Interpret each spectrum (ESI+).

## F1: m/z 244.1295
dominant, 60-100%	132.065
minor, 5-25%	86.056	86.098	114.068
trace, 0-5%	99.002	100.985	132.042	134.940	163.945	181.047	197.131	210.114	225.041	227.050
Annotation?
Tentative composition C10H18N3O4+. Observed at 1.4 min.
Assigned peaks: 132.065 = C5H10NO3+

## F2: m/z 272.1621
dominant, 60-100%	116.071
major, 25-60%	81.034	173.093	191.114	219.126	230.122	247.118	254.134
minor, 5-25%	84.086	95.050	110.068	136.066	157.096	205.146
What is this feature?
Fragments with one fitting formula: 116.071 C5H10NO2+, 81.034 C5H5O+. No confident formula. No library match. Observed at 1.9 min.

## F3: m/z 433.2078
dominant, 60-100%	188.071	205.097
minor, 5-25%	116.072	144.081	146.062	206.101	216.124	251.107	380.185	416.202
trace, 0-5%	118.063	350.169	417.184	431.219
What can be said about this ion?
Tentative composition C21H29N4O6+. A better scan would help confirm this. Observed at 2.1 min.
Assigned peaks: 251.107 = C17H15O2+ | 205.097 = C11H13N2O2+ | 188.071 = C11H10NO2+ | 144.081 = C10H10N+

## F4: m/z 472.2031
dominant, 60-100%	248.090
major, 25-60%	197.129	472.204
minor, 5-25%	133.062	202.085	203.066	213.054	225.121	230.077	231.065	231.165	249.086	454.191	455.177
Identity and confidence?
Ion C19H30N5O9+, likely [M+H]+ of C19H29N5O9; structure open. A better scan would help confirm this. Observed at 2.2 min.
Assigned peaks: 472.204 = C19H30N5O9+ (precursor) | 455.177 = C19H27N4O9+ loss of NH3 | 454.191 = C19H28N5O8+ loss of H2O | 249.086 = C12H13N2O4+ | 230.077 = C8H12N3O5+ | 213.054 = C13H9O3+ | 203.066 = C7H11N2O5+ | 197.129 = C10H17N2O2+ | 133.062 = C7H7N3+•

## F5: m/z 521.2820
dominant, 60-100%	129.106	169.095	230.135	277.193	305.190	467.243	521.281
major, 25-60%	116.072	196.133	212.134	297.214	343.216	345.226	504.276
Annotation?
Tentative composition C22H41N4O10+. A better scan would help confirm this. Observed at 2.2 min.

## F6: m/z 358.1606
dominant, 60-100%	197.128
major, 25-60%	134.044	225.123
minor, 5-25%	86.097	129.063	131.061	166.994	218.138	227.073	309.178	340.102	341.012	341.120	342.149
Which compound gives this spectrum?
Tentative composition C15H24N3O7+. Observed at 2.3 min.
Assigned peaks: 225.123 = C11H17N2O3+ | 218.138 = C10H20NO4+ | 197.128 = C10H17N2O2+ | 166.994 = C2H3N2O7+ | 134.044 = C4H8NO4+ | 131.061 = C8H7N2+ | 86.097 = C5H12N+

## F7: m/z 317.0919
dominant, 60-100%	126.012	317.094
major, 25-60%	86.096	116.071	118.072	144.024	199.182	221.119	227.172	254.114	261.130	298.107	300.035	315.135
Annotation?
Fragments with one fitting formula: 86.096 C5H12N+. Possible markers: 86.096 (leucine or isoleucine immonium). No confident formula. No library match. Observed at 2.4 min.

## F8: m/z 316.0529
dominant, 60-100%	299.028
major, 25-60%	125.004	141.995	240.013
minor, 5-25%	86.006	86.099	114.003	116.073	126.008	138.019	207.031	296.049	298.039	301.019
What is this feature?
No confident formula. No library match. Observed at 2.6 min.

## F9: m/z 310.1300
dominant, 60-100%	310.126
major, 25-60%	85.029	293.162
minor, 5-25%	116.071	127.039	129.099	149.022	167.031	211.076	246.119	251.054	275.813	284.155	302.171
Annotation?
Fragments with one fitting formula: 127.039 C6H7O3+, 85.029 C4H5O2+. No confident formula. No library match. Observed at 2.7 min.

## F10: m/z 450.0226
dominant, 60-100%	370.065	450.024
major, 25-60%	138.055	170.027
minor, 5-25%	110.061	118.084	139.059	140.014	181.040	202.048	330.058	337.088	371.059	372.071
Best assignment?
Ion C15H14F2N3O7S2+, likely [M+H]+ of C15H13F2N3O7S2; structure open. Observed at 2.9 min.
Assigned peaks: 450.024 = C15H14F2N3O7S2+ (precursor) | 371.059 = C14H14FN3O6S+• | 370.065 = C15H14F2N3O4S+ loss of SO3
Possible structures for C15H13F2N3O7S2 [M+H]+ (probability): COc1c(OS(=O)(=O)O)ccnc1CS(=O)c1nc2ccc(OC(F)F)cc2[nH]1: 0.43 | none of these: 0.57

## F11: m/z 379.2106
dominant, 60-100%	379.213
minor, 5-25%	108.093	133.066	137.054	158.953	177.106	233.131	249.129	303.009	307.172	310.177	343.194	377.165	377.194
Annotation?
Tentative composition C21H31O6+. Observed at 2.9 min.

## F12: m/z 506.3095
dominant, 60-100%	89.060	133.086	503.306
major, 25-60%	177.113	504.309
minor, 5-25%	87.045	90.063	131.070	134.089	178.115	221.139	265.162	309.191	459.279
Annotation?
Fragments with one fitting formula: 133.086 C6H13O3+, 89.060 C4H9O2+, 87.045 C4H7O2+. Possible markers: 133.086 (polyethylene glycol unit), 89.060 (polyethylene glycol unit). No confident formula. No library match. Observed at 3.0 min.

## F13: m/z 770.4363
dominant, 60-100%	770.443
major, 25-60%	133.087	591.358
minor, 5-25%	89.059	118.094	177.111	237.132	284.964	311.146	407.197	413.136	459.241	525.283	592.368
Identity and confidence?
Fragments with one fitting formula: 133.087 C6H13O3+, 89.059 C4H9O2+. Possible markers: 133.087 (polyethylene glycol unit), 89.059 (polyethylene glycol unit). No confident formula. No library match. Observed at 3.0 min.

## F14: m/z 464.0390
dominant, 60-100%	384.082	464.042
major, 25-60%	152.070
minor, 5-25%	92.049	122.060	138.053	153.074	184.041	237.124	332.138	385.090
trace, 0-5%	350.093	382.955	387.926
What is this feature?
Mass differences fit SO3 to 384.082. Fragments with one fitting formula: 92.049 C6H6N+. No confident formula. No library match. Observed at 3.1 min.

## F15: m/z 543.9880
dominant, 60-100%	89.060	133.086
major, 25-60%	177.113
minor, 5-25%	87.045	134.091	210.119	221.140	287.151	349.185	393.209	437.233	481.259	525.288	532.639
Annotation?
Fragments with one fitting formula: 133.086 C6H13O3+, 89.060 C4H9O2+. Possible markers: 133.086 (polyethylene glycol unit), 89.060 (polyethylene glycol unit). No confident formula. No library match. Observed at 3.8 min.

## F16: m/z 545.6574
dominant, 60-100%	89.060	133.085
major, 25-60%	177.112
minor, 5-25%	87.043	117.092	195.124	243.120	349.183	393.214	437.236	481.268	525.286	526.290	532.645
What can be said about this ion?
Fragments with one fitting formula: 89.060 C4H9O2+, 87.043 C4H7O2+. Possible markers: 89.060 (polyethylene glycol unit). No confident formula. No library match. Observed at 3.8 min.

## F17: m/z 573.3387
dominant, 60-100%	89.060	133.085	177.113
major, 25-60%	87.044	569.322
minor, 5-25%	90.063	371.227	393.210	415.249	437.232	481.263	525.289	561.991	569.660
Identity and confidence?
Fragments with one fitting formula: 89.060 C4H9O2+, 87.044 C4H7O2+. Possible markers: 89.060 (polyethylene glycol unit). No confident formula. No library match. Observed at 3.8 min.

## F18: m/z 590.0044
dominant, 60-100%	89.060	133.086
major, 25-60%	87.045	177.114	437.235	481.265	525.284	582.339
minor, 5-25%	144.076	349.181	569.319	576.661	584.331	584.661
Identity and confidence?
Fragments with one fitting formula: 144.076 C5H10N3O2+, 133.086 C6H13O3+, 89.060 C4H9O2+, 87.045 C4H7O2+. Possible markers: 133.086 (polyethylene glycol unit), 89.060 (polyethylene glycol unit). No confident formula. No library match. Observed at 3.8 min.

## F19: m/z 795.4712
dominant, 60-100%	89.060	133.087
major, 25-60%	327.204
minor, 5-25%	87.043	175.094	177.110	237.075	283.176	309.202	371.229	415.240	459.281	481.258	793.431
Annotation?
Fragments with one fitting formula: 89.060 C4H9O2+, 87.043 C4H7O2+. Possible markers: 89.060 (polyethylene glycol unit). No confident formula. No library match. Observed at 3.9 min.

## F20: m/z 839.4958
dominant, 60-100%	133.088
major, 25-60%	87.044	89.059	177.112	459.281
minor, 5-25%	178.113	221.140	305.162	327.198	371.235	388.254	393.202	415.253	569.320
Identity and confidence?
Fragments with one fitting formula: 89.059 C4H9O2+, 87.044 C4H7O2+. Possible markers: 89.059 (polyethylene glycol unit). No confident formula. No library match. Observed at 3.9 min.

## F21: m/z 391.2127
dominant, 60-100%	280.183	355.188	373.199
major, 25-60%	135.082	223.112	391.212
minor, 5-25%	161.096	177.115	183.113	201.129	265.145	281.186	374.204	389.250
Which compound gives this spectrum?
Tentative composition C22H31O6+. A better scan would help confirm this. Observed at 4.0 min.

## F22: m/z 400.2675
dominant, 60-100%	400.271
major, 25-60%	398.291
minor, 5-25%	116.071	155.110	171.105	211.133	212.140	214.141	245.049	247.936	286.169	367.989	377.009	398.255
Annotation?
Fragments with one fitting formula: 116.071 C5H10NO2+. No confident formula. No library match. Observed at 4.2 min.

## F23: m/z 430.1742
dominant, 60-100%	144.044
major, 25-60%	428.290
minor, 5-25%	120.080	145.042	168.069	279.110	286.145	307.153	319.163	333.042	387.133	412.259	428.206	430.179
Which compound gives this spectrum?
Fragments with one fitting formula: 120.080 C8H10N+. No confident formula. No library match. Observed at 4.2 min.

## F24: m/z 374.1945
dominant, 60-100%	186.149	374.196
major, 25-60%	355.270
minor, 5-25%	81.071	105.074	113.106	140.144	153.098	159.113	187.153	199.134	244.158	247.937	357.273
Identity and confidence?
Fragments with one fitting formula: 140.144 C9H18N+, 113.106 C6H13N2+. No confident formula. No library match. Observed at 4.4 min.

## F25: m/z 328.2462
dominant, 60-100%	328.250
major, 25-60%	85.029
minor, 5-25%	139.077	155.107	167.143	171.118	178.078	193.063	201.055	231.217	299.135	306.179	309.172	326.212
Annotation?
Fragments with one fitting formula: 85.029 C4H5O2+. No confident formula. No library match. Observed at 4.8 min.

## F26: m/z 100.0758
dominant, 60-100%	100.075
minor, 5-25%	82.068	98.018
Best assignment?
Tentative composition C5H10NO+. Possibly formed in the source. Observed at 5.0 min.

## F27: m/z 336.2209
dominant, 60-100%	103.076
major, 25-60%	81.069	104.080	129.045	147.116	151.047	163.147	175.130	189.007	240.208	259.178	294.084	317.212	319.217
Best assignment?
Fragments with one fitting formula: 129.045 C8H5N2+, 103.076 C5H11O2+, 81.069 C6H9+. No confident formula. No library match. Observed at 5.5 min.

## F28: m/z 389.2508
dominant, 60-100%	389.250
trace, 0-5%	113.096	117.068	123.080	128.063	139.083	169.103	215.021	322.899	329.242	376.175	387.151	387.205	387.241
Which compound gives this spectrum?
Tentative composition C18H38NaO7+. Another ion of the same compound would help confirm this. Observed at 5.5 min.

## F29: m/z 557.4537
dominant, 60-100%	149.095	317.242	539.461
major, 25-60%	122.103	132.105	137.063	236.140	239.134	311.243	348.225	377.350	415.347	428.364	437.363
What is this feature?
Tentative composition C36H61O4+. A better scan would help confirm this. Observed at 6.0 min.

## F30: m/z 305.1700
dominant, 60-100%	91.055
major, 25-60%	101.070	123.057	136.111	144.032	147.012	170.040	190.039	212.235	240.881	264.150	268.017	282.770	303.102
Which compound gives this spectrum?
Fragments with one fitting formula: 136.111 C9H14N+, 101.070 C4H9N2O+. No confident formula. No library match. Observed at 9.5 min.

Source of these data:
Organism or sample type: Homo sapiens
MS platform: maXis
Preparation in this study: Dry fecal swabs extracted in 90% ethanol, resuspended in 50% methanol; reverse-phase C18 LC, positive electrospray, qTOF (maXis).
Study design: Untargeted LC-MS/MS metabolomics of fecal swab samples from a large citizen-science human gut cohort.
Material: feces
Clinical group: unhealthy (not otherwise specified)
Extract: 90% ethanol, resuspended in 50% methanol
Data set: AmericanGut3K dataset
Tags: Fecal
Accession: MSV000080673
